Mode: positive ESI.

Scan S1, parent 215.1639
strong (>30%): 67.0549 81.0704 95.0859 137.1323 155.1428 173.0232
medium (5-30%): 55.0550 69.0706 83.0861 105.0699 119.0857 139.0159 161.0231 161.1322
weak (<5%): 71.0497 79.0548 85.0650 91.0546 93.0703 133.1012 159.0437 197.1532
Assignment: C12H23O3+; most likely C12H22O3 as [M+H]+. No structure assigned. Collision energy 27.5.
Peak assignments: 161.1322: C12H17+ (loss of 3 H2O) | 155.1428: C10H19O+ (loss of C2H4O2) | 137.1323: C10H17+ (loss of C2H6O3) | 119.0857: C9H11+ (loss of C3H12O3) | 105.0699: C8H9+ | 95.0859: C7H11+ | 91.0546: C7H7+ | 83.0861: C6H11+ | 81.0704: C6H9+ | 79.0548: C6H7+ | 69.0706: C5H9+ | 67.0549: C5H7+ | 55.0550: C4H7+

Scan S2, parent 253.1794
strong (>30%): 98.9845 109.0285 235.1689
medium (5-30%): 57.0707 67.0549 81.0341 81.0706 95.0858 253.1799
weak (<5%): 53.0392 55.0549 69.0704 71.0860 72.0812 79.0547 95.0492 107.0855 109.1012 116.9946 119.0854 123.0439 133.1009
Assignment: Ion formula C15H25O3+; adduct and structure open. Collision energy 27.5.
Peak assignments: 253.1799: precursor | 235.1689: C15H23O2+ (loss of H2O) | 109.0285: C6H5O2+ | 95.0858: C7H11+ | 81.0706: C6H9+ | 81.0341: C5H5O+ | 71.0860: C5H11+ | 69.0704: C5H9+ | 67.0549: C5H7+ | 57.0707: C4H9+ | 55.0549: C4H7+

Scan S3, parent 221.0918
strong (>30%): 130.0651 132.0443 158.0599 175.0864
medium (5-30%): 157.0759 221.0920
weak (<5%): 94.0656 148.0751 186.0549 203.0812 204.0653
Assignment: [M+H]+ of C11H12N2O3; best candidate, uncertain: Oxindolylalanine, NC(CC1C(=O)Nc2ccccc21)C(=O)O. Likely class: Indoles and derivatives. Collision energy 27.5.
Peak assignments: 221.0920: precursor | 204.0653: C11H10NO3+ (loss of NH3) | 203.0812: C11H11N2O2+ (loss of H2O) | 175.0864: C10H11N2O+ (loss of CH2O2) | 158.0599: C10H8NO+ (loss of CH5NO2) | 157.0759: C10H9N2+ (loss of CH2O2 + H2O) | 132.0443: C8H6NO+ (loss of C3H7NO2) | 130.0651: C9H8N+ (loss of C2H5NO3)
Possible structures for C11H12N2O3 [M+H]+ (probability): Oxindolylalanine, NC(CC1C(=O)Nc2ccccc21)C(=O)O: 0.64 | O=C(O)C1CC2c3ccccc3NOC2N1: 0.04 | 2-(3-amino-2-oxo-3,4-dihydro-1H-quinolin-4-yl)acetic acid, NC1C(=O)Nc2ccccc2C1CC(=O)O: 0.04 | O=C(O)C1CC2(O)c3ccccc3NC2N1: 0.03 | none of these: 0.25

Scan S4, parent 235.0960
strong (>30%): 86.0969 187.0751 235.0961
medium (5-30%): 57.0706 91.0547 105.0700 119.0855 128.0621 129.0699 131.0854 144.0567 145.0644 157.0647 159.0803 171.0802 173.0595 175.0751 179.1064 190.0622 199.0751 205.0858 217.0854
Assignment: Precursor loses H2O to 217.0854, 2 H2O to 199.0751, C2H4O2 to 175.0751. Fragments with one fitting formula: 131.0854 C10H11+, 129.0699 C10H9+, 119.0855 C9H11+, 105.0700 C8H9+, 91.0547 C7H7+, 86.0969 C5H12N+. Collision energy 27.5.

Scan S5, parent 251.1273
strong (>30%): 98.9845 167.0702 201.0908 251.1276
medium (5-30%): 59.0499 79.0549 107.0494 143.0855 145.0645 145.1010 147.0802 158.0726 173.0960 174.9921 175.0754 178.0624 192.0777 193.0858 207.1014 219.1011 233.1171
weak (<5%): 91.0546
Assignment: Ion formula C14H19O4+; adduct and structure open. Collision energy 27.5.
Peak assignments: 251.1276: precursor | 233.1171: C14H17O3+ (loss of H2O) | 219.1011: C13H15O3+ (loss of CH4O) | 207.1014: C12H15O3+ (loss of C2H4O) | 201.0908: C13H13O2+ (loss of CH6O2) | 193.0858: C11H13O3+ (loss of C3H6O) | 192.0777: C11H12O3+• | 175.0754: C11H11O2+ (loss of C3H8O2) | 173.0960: C12H13O+ (loss of C2H6O3) | 167.0702: C9H11O3+ (loss of C5H8O) | 158.0726: C11H10O+• | 147.0802: C10H11O+ | 145.1010: C11H13+ | 145.0645: C10H9O+ | 143.0855: C11H11+ | 107.0494: C7H7O+ | 91.0546: C7H7+ | 79.0549: C6H7+ | 59.0499: C3H7O+

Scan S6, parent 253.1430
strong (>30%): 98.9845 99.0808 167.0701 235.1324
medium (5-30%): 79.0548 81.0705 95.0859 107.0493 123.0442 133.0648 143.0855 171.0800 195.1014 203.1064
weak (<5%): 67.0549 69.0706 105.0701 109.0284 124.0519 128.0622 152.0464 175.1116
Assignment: C14H21O4+; most likely C14H20O4 as [M+H]+. No structure assigned. Collision energy 27.5.
Peak assignments: 235.1324: C14H19O3+ (loss of H2O) | 203.1064: C13H15O2+ (loss of CH6O2) | 195.1014: C11H15O3+ (loss of C3H6O) | 171.0800: C12H11O+ (loss of C2H10O3) | 167.0701: C9H11O3+ (loss of C5H10O) | 143.0855: C11H11+ | 133.0648: C9H9O+ | 123.0442: C7H7O2+ | 107.0493: C7H7O+ | 105.0701: C8H9+ | 99.0808: C6H11O+ | 95.0859: C7H11+ | 81.0705: C6H9+ | 79.0548: C6H7+ | 69.0706: C5H9+

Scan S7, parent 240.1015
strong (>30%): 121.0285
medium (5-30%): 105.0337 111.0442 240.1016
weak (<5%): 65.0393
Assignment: Best ion formula, uncertain: C15H14NO2+. Collision energy 27.5.
Peak assignments: 240.1016: precursor | 121.0285: C7H5O2+ | 111.0442: C6H7O2+ | 105.0337: C7H5O+

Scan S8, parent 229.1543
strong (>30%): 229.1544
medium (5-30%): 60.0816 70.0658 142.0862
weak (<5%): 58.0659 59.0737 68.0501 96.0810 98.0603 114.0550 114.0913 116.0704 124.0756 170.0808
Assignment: Likely Tmap, CC(C(=O)N1CCCC1C(=O)[O-])[N+](C)(C)C (C11H21N2O3, [M]+). Collision energy 27.5.
Peak assignments: 229.1544: precursor | 170.0808: C8H12NO3+ (loss of C3H9N) | 142.0862: C7H12NO2+ (loss of C4H9NO) | 124.0756: C7H10NO+ | 114.0913: C6H12NO+ | 114.0550: C5H8NO2+ | 70.0658: C4H8N+ pyrrolinium (proline/pyrrolidine immonium) | 60.0816: C3H10N+ protonated trimethylamine | 58.0659: C3H8N+
Possible structures for C11H20N2O3 [M]+ (probability): Tmap, CC(C(=O)N1CCCC1C(=O)[O-])[N+](C)(C)C: 0.70 | none of these: 0.30

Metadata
Study organism: Houttuynia cordata
Mass spectrometer: Q Exactive
Dataset: Reference metabolome of Houttuynia cordata, several tissues, redundant spectra removed
